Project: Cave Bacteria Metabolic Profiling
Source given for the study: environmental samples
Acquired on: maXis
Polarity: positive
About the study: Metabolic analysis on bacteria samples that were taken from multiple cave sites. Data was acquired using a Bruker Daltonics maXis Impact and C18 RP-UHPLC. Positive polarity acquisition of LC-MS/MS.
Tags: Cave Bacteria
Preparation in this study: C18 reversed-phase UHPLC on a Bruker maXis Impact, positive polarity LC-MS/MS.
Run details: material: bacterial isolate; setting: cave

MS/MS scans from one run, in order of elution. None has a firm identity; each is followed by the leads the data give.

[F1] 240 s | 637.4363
strong (>30%): 169.136 197.131 229.158 [C16H21O+]
medium (5-30%): 185.167 211.147 [C16H19+] 213.163 [C16H21+] 230.160 310.217 [C21H28NO+] 311.220 312.194 326.211 409.285 [C21H37N4O4+] 425.280 [C21H37N4O5+]
weak (<5%): 86.098 116.073 129.104 170.139 183.151 [C10H19N2O+] 187.111 198.134 214.168 217.137 244.133 245.128 296.199 328.227 381.291 423.304
Result: Ion C32H57N6O7+, likely [M+H]+ of C32H56N6O7; structure open. Estimated probability 0.84.

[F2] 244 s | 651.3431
strong (>30%): 212.106 229.158
medium (5-30%): 167.084 183.150 [C10H19N2O+] 184.109 195.079 211.147 213.109 230.161 244.132 245.130 309.149 326.175 326.209 327.215 343.200 440.255 441.257
weak (<5%): 120.081 173.131 217.133 227.102 264.136 267.136 310.149 360.196 377.226 423.229
Result: Ion C32H48N6NaO7+, likely [M+Na]+ of C32H48N6O7; structure open. Another ion of the same compound would help confirm this. Estimated probability 0.73.

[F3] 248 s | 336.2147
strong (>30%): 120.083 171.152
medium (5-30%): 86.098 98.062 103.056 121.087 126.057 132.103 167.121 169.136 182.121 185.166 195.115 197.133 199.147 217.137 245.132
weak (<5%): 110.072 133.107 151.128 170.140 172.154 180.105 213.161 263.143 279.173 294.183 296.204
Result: By mass alone: 98.062 C5H8NO+, 86.098 C5H12N+.

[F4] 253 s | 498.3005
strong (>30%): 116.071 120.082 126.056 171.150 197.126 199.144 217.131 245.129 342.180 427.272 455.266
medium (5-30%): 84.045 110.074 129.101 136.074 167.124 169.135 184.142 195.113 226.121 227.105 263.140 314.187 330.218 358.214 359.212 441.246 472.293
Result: By mass alone: 116.071 C5H10NO2+.

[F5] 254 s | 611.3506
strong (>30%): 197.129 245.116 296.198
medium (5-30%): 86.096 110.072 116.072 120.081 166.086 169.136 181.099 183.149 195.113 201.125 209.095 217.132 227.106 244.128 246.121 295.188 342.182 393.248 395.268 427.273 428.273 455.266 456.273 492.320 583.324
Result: Neutral losses: C2H4 to 583.324. By mass alone: 116.072 C5H10NO2+, 86.096 C5H12N+.

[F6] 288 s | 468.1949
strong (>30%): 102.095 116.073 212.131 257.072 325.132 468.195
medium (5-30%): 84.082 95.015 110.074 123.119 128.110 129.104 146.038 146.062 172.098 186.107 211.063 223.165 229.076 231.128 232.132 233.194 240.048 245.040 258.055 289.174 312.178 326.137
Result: By mass alone: 129.104 C6H13N2O+, 84.082 C5H10N+.

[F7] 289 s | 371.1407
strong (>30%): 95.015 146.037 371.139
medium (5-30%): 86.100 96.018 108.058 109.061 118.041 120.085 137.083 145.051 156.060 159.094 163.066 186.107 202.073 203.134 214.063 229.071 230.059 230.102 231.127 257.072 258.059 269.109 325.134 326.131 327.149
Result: Neutral losses: CO2 to 327.149, CH2O2 to 325.134. Tentative formulas, best first: C20H23N2O3S+ (score 0.59, explains 89%). Top candidate: [M+H]+ of C20H22N2O3S. If C20H23N2O3S+: assigned ions: 327.149 C19H23N2OS+, 325.134 C19H21N2OS+, 258.059 C14H12NO2S+, 230.102 C14H16NS+, 120.085 C5H14NS+, 109.061 C2H9N2O3+.

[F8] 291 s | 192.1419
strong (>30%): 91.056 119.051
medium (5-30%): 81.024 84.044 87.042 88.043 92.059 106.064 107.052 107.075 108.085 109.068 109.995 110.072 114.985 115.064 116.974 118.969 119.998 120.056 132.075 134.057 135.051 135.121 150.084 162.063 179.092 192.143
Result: Tentative formulas, best first: C9H22NOS+ (score 0.09, explains 31%).

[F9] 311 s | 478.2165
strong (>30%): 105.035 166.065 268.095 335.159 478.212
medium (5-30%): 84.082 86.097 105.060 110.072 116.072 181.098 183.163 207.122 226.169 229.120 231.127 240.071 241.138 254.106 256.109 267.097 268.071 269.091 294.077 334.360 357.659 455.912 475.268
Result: By mass alone: 116.072 C5H10NO2+, 86.097 C5H12N+, 84.082 C5H10N+. Possible markers: 86.097 (leucine or isoleucine immonium), 84.082 (lysine or pipecolate immonium).

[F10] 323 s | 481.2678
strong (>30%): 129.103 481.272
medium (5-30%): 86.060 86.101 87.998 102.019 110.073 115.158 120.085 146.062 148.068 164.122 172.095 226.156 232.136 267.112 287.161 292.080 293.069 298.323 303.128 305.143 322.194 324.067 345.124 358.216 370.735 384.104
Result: By mass alone: 102.019 C3H4NO3+, 86.060 C4H8NO+.

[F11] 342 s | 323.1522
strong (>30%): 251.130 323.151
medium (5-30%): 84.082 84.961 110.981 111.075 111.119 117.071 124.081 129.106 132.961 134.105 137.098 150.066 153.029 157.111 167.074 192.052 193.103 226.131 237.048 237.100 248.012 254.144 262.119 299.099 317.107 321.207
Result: By mass alone: 84.082 C5H10N+.

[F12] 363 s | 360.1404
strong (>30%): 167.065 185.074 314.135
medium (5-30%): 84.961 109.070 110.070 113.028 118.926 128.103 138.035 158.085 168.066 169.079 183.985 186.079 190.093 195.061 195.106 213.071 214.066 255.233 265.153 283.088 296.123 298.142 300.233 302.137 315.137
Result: Neutral losses: CH2O2 to 314.135, CH2O2 + H2O to 296.123. Tentative formulas, best first: C18H22N3O3S+ (score 0.27, explains 85%).

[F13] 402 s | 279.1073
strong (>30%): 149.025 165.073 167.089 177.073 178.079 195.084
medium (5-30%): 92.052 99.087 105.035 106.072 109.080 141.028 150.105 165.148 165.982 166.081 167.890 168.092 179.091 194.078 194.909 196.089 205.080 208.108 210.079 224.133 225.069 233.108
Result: By mass alone: 141.028 C5H5N2O3+.

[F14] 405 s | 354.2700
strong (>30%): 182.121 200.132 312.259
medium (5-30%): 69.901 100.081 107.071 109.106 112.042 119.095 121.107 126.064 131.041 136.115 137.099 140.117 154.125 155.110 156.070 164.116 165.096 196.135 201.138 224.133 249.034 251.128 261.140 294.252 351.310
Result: Neutral losses: C2H2O to 312.259, C2H4O2 to 294.252.

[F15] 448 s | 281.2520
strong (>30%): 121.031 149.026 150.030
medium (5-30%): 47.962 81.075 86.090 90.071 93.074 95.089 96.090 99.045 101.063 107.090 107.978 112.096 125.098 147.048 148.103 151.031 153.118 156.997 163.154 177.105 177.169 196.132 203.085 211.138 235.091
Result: By mass alone: 163.154 C6H19N4O+.

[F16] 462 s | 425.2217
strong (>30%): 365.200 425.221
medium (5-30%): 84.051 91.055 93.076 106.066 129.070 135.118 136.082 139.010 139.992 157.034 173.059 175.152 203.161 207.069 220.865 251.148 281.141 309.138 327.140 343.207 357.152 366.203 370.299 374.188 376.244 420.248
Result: Neutral losses: C2H4O2 to 365.200. By mass alone: 135.118 C10H15+.

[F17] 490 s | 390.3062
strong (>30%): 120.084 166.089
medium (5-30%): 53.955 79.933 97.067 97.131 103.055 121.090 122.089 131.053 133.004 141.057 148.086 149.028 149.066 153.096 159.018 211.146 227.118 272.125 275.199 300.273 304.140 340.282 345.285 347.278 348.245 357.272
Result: Neutral losses: CH3NO to 345.285. Tentative formulas, best first: C21H44NO3S+ (score 0.10, explains 56%).
